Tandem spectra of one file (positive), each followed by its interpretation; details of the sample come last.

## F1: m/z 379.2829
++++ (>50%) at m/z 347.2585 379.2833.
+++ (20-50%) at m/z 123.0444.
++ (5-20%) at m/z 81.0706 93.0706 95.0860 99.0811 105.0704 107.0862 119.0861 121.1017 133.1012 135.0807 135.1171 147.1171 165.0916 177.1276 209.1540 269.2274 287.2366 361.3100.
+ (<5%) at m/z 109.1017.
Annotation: Losses from the precursor: CH4O to 347.2585. Likely formula C23H38O4 ([M+H]+, ion C23H39O4+). Estimated probability 0.71. RT 10.0 min.

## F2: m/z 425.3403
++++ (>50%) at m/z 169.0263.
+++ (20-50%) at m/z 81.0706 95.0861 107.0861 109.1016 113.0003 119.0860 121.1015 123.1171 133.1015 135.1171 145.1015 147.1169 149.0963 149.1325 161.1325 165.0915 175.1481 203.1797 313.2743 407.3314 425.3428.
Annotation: Losses from the precursor: H2O to 407.3314. The ion is C29H45O2+. A better scan would help confirm this. Estimated probability 0.92. RT 10.1 min.
Structure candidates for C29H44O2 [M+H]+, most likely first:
- CC1CCC2(C=O)CCC3(C)C(=CCC4C5(C)CCC(=O)C(C)(C)C5CCC43C)C2C1 0.06
- C=C(C)C1CCC2(C=O)CCC3(C)C(CCC4C5(C)CCC(=O)C(C)C5CCC43C)C12 0.05
- none of these 0.89

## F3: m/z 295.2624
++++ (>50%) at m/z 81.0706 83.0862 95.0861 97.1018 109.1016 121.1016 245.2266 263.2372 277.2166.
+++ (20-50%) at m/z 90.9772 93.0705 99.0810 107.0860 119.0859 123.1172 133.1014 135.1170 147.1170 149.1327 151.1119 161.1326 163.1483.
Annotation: Losses from the precursor: CH4O to 263.2372. Fragment formulas: 245.2266 C18H29+, 97.1018 C7H13+, 95.0861 C7H11+, 81.0706 C6H9+. The ion is C19H35O2+. Likely class: Fatty Acyls. Estimated probability 1.00. RT 10.1 min.

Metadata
Organism: Mus musculus
Instrument: Q Exactive
Preparation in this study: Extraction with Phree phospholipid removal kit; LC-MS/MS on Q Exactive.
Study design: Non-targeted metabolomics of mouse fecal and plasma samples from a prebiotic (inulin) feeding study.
Extract: Phree phospholipid removal kit
Material: feces
Treatment: inulin prebiotic
Dataset: Plasma and Fecal Samples
